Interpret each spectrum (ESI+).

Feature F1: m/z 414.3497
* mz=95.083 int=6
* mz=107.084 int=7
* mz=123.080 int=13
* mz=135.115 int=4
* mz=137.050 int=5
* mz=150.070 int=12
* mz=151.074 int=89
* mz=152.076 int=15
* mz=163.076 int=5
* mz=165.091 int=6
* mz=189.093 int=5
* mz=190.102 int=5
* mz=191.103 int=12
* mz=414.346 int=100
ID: Candidate ion formulas, none certain: C24H49NO2P+ 0.09. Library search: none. Observed at 515 s.

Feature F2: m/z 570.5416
* mz=95.084 int=5 = C7H11+
* mz=266.281 int=14
* mz=284.292 int=30 = C18H38NO+
* mz=285.296 int=4
* mz=286.273 int=5 = C17H36NO2+
* mz=302.304 int=10 = C18H40NO2+
* mz=534.522 int=17 = C35H68NO2+ (2 H2O lost)
* mz=535.525 int=6
* mz=550.517 int=6
* mz=551.519 int=4
* mz=552.532 int=100 = C35H70NO3+ (H2O lost)
* mz=553.535 int=37
* mz=554.533 int=5
* mz=570.542 int=75 = C35H72NO4+ precursor
ID: Tentatively the lipid Cer 35:0;O3 (C35H71NO4, [M+H]+). Estimated probability 0.52. Observed at 552 s.

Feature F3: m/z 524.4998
* mz=236.234 int=2
* mz=252.267 int=9 = C17H34N+
* mz=264.267 int=100 = C18H34N+
* mz=265.269 int=15
* mz=282.277 int=16 = C18H36NO+
* mz=283.281 int=3
* mz=476.479 int=3
* mz=488.481 int=4 = C33H62NO+ (2 H2O lost)
* mz=506.490 int=28 = C33H64NO2+ (H2O lost)
* mz=507.493 int=8
* mz=508.492 int=2
ID: Likely the lipid Cer 33:1;O2 (C33H65NO3, [M+H]+). Estimated probability 0.72. Observed at 548 s.

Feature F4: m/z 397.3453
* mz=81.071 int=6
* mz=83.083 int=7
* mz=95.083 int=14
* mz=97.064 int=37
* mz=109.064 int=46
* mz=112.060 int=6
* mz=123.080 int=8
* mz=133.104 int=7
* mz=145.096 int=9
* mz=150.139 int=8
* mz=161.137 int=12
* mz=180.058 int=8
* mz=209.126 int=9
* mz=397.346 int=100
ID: Tentative composition C28H45O+. Observed at 518 s.

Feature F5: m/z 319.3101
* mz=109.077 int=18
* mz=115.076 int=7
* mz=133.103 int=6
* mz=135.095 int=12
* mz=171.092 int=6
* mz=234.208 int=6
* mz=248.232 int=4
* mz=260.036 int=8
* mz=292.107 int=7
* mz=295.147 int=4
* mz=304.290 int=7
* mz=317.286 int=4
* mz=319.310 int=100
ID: Tentative composition C21H39N2+. Observed at 516 s.

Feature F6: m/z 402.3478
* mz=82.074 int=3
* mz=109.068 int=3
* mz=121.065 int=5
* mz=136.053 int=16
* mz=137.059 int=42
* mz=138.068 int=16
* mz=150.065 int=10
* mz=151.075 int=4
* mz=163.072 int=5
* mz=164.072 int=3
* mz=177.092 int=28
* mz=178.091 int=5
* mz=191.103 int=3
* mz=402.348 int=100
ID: By mass alone: 121.065 C8H9O+. No confident formula. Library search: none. Observed at 522 s.

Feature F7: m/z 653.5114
* mz=147.114 int=14
* mz=215.179 int=18 = C16H23+
* mz=227.141 int=14 = C16H19O+
* mz=245.153 int=17 = C16H21O2+
* mz=252.229 int=14
* mz=306.239 int=14
* mz=309.254 int=29
* mz=310.258 int=13
* mz=332.261 int=13
* mz=337.250 int=23 = C24H33O+
* mz=350.269 int=54
* mz=355.262 int=100 = C24H35O2+
* mz=356.263 int=24
* mz=373.275 int=24 = C24H37O3+
ID: Ion C42H69O5+, likely [M+H]+ of C42H68O5; structure open. Class: Steroids and steroid derivatives. This scan alone may not settle the call. Estimated probability 0.82. Observed at 529 s.
Ranked candidates for C42H68O5 [M+H]+: CCCCCC=CCC=CCCCCCCCC(=O)OC1CCC2(C)C(CCC3C2CC(=O)C2(C)C(C(C)CCC(=O)O)CCC32)C1 (in silico): 0.15; not listed: 0.85

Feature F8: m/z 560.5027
* mz=81.070 int=3
* mz=82.066 int=5
* mz=93.071 int=4
* mz=252.270 int=11 = C17H34N+
* mz=262.255 int=4
* mz=264.267 int=100 = C18H34N+
* mz=265.272 int=21
* mz=266.276 int=3
* mz=282.277 int=16 = C18H36NO+
* mz=283.288 int=5
* mz=524.478 int=3
* mz=525.473 int=3
* mz=542.491 int=26 = C36H64NO2+ (H2O lost)
* mz=543.495 int=4
ID: Tentatively the lipid Cer 36:4;O2 (C36H65NO3, [M+H]+). Estimated probability 0.53. Observed at 522 s.

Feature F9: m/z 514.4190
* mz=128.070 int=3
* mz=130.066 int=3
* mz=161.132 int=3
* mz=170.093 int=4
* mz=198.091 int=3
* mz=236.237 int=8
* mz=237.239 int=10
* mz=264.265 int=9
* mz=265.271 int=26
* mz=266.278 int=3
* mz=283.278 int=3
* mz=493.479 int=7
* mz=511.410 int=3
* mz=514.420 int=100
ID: By mass alone: 161.132 C12H17+, 130.066 C9H8N+. No confident formula. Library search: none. Observed at 534 s.

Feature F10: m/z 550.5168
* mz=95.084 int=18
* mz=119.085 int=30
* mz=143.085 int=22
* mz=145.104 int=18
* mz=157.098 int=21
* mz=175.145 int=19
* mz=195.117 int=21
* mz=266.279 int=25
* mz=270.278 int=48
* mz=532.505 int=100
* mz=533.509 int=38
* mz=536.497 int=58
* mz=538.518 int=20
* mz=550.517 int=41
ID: The ion is C35H68NO3+. This scan alone may not settle the call. Observed at 543 s.

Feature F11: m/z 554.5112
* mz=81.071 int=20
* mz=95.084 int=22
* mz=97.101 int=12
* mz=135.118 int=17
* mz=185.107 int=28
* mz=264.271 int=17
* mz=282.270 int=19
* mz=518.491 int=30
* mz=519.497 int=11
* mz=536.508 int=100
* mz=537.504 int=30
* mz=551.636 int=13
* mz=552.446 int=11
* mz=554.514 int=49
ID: The ion is C34H68NO4+. This scan alone may not settle the call. Observed at 517 s.

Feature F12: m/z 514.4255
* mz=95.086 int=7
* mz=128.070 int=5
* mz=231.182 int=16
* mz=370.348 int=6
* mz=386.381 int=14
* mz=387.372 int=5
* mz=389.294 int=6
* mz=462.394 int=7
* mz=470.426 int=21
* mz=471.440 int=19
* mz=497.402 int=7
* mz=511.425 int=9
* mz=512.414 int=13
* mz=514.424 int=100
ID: By mass alone: 95.086 C7H11+. No confident formula. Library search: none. Observed at 519 s.

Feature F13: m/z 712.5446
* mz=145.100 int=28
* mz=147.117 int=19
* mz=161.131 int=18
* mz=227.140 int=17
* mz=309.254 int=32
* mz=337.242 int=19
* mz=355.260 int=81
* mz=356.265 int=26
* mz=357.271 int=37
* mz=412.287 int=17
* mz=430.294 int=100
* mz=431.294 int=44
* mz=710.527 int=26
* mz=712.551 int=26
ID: By mass alone: 147.117 C11H15+, 145.100 C11H13+. No confident formula. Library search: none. Observed at 536 s.

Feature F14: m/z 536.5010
* mz=82.065 int=4
* mz=224.234 int=9
* mz=236.236 int=100 = C16H30N+
* mz=237.240 int=13
* mz=254.248 int=11 = C16H32NO+
* mz=255.252 int=3
* mz=262.252 int=9 = C18H32N+
* mz=263.254 int=3
* mz=264.266 int=10
* mz=282.277 int=3
* mz=500.483 int=4 = C34H62NO+ (2 H2O lost)
* mz=518.492 int=18 = C34H64NO2+ (H2O lost)
* mz=519.489 int=4
* mz=534.475 int=4
ID: Tentatively the lipid Cer 34:2;O2 (C34H65NO3, [M+H]+). Estimated probability 0.54. Observed at 540 s.

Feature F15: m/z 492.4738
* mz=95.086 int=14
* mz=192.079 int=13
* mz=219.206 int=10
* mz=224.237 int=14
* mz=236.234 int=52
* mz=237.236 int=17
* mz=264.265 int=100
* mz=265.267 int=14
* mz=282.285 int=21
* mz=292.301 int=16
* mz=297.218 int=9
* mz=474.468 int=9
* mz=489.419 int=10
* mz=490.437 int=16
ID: By mass alone: 95.086 C7H11+. No confident formula. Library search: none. Observed at 537 s.

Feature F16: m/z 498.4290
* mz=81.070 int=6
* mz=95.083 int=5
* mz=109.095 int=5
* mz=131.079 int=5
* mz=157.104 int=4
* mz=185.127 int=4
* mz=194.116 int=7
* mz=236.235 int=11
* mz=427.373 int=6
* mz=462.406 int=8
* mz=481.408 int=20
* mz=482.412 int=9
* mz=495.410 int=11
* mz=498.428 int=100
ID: Losses from the precursor: 2 H2O to 462.406. By mass alone: 81.070 C6H9+. No confident formula. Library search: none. Observed at 534 s.

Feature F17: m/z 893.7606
* mz=137.095 int=4
* mz=149.093 int=5
* mz=163.112 int=11 = C11H15O+
* mz=165.090 int=38 = C10H13O2+
* mz=166.096 int=6
* mz=177.090 int=5 = C11H13O2+
* mz=189.161 int=5
* mz=191.109 int=7
* mz=205.123 int=6 = C13H17O2+
* mz=206.128 int=4
* mz=219.135 int=6
* mz=429.371 int=100 = C29H49O2+
* mz=430.374 int=33
* mz=431.386 int=6 = C29H51O2+
ID: Tentative composition C58H101O6+. This scan alone may not settle the call. Estimated probability 0.71. Observed at 520 s.

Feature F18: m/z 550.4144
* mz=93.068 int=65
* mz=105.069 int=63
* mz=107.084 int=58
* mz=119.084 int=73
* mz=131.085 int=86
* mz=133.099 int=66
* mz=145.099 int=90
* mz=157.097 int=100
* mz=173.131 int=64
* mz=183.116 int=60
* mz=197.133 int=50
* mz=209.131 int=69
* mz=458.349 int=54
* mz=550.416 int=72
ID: By mass alone: 131.085 C10H11+, 105.069 C8H9+. No confident formula. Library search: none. Observed at 536 s.

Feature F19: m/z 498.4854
* mz=95.083 int=10
* mz=175.115 int=9
* mz=214.122 int=7
* mz=228.226 int=13
* mz=256.266 int=10
* mz=274.276 int=10
* mz=299.317 int=8
* mz=462.463 int=9 = C31H60NO+ (2 H2O lost)
* mz=480.410 int=8
* mz=480.474 int=100 = C31H62NO2+ (H2O lost)
* mz=481.484 int=17
* mz=482.408 int=9
* mz=495.398 int=22
* mz=496.401 int=11
ID: Likely the lipid Cer 31:0;O2 (C31H63NO3, [M+H]+). Estimated probability 0.74. Observed at 531 s.

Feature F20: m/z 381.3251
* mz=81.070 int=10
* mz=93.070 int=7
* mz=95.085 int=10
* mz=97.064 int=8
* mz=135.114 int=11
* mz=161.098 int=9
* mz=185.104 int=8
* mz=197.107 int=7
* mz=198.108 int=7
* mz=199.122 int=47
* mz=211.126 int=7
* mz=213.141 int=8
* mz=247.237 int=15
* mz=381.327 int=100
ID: Tentative composition C26H41N2+. This scan alone may not settle the call. Observed at 524 s.

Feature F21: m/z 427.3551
* mz=98.059 int=9
* mz=119.059 int=9
* mz=150.103 int=11 = C10H14O+•
* mz=163.107 int=9
* mz=164.085 int=10
* mz=165.091 int=100 = C10H13O2+
* mz=166.097 int=9
* mz=167.067 int=11
* mz=177.091 int=25 = C11H13O2+
* mz=205.117 int=21
* mz=219.143 int=11
* mz=409.361 int=11
* mz=412.368 int=11
* mz=427.356 int=15 = C29H47O2+ precursor
ID: Tentative composition C29H47O2+. Class: Prenol lipids. Estimated probability 0.86. Observed at 533 s.

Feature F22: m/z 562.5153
* mz=95.086 int=5 = C7H11+
* mz=252.266 int=7 = C17H34N+
* mz=262.251 int=69 = C18H32N+
* mz=263.254 int=11
* mz=264.266 int=100 = C18H34N+
* mz=265.270 int=16
* mz=280.260 int=12
* mz=282.277 int=11 = C18H36NO+
* mz=283.287 int=4
* mz=514.498 int=5 = C35H64NO+ (CH4O2 lost)
* mz=526.494 int=14 = C36H64NO+ (2 H2O lost)
* mz=541.528 int=4
* mz=544.506 int=49 = C36H66NO2+ (H2O lost)
* mz=545.510 int=18
ID: Ion C36H68NO3+, likely [M+H]+ of C36H67NO3; structure open. Estimated probability 0.88. Observed at 545 s.

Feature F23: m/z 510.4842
* mz=82.064 int=5
* mz=224.238 int=5 = C15H30N+
* mz=236.235 int=66 = C16H30N+
* mz=237.239 int=7
* mz=252.264 int=7
* mz=254.250 int=9
* mz=264.267 int=100 = C18H34N+
* mz=265.269 int=15
* mz=282.278 int=17 = C18H36NO+
* mz=292.299 int=8 = C20H38N+
* mz=474.467 int=11 = C32H60NO+ (2 H2O lost)
* mz=492.473 int=29
* mz=493.477 int=5
* mz=494.490 int=17
ID: Tentatively the lipid Cer 32:1;O2 (C32H63NO3, [M+H]+). Estimated probability 0.55. Observed at 536 s.

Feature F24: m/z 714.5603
* mz=95.082 int=5
* mz=133.099 int=5
* mz=147.115 int=5
* mz=158.079 int=5
* mz=159.111 int=6
* mz=183.117 int=5 = C14H15+
* mz=215.140 int=5
* mz=215.178 int=10 = C16H23+
* mz=229.156 int=9
* mz=339.264 int=20
* mz=340.269 int=4
* mz=414.297 int=100
* mz=415.300 int=32
* mz=416.307 int=7
ID: Tentative composition C44H76NO6+. This scan alone may not settle the call. Estimated probability 0.89. Observed at 553 s.

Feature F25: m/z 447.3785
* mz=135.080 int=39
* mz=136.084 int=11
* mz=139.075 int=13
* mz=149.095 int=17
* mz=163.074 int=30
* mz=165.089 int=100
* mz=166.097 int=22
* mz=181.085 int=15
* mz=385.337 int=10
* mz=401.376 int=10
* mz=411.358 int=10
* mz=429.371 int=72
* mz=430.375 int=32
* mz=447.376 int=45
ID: Candidate ion formulas, none certain: C27H52NaO3+ 0.08. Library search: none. Observed at 548 s.

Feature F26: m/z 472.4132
* mz=86.060 int=100 = C4H8NO+
* mz=109.102 int=3
* mz=121.101 int=3
* mz=133.102 int=5 = C10H13+
* mz=138.090 int=3
* mz=142.062 int=3
* mz=147.116 int=3
* mz=215.179 int=3
* mz=386.382 int=3
* mz=400.359 int=7 = C27H46NO+ (C4H8O lost)
* mz=456.365 int=4
* mz=457.363 int=5
* mz=470.393 int=4
* mz=472.417 int=10 = C31H54NO2+ precursor
ID: Tentative composition C31H54NO2+. Estimated probability 0.57. Observed at 528 s.
Ranked candidates for C31H53NO2 [M+H]+: CC(C)CCCC(C)C1CCC2C3CC=C4CC(OC(=O)CCCN)CCC4(C)C3CCC12C: 0.32; not listed: 0.68

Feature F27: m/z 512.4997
* mz=95.087 int=8
* mz=109.098 int=5
* mz=242.246 int=19 = C15H32NO+
* mz=252.265 int=27
* mz=253.270 int=6
* mz=264.264 int=6
* mz=270.277 int=53 = C17H36NO+
* mz=271.277 int=6
* mz=288.284 int=8
* mz=476.470 int=5
* mz=494.490 int=100 = C32H64NO2+ (H2O lost)
* mz=495.494 int=26
* mz=496.497 int=6
* mz=512.501 int=24 = C32H66NO3+ precursor
ID: Tentatively the lipid Cer 32:0;O2 (C32H65NO3, [M+H]+). This scan alone may not settle the call. Estimated probability 0.51. Observed at 542 s.

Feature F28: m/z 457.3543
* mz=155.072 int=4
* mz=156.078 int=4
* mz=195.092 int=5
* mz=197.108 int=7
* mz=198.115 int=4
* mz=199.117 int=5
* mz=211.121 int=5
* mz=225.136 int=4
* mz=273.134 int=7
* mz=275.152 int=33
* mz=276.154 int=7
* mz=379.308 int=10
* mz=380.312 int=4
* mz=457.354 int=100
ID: Losses from the precursor: C6H6 to 379.308. No confident formula. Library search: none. Observed at 547 s.

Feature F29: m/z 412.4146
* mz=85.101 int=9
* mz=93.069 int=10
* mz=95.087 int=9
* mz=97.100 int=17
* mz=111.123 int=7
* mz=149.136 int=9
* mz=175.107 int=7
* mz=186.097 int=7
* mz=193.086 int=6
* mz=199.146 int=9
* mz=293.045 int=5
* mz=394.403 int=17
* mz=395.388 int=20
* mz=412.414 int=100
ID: The ion is C26H54NO2+. Observed at 527 s.

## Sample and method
Organism or sample type: Homo sapiens
MS platform: maXis
Study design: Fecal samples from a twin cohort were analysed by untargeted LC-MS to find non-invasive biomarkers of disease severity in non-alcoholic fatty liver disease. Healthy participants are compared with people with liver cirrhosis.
Extract: methanol-water (1:1)
Method: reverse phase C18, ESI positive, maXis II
Material: feces
Clinical group: healthy
Data set: twin study
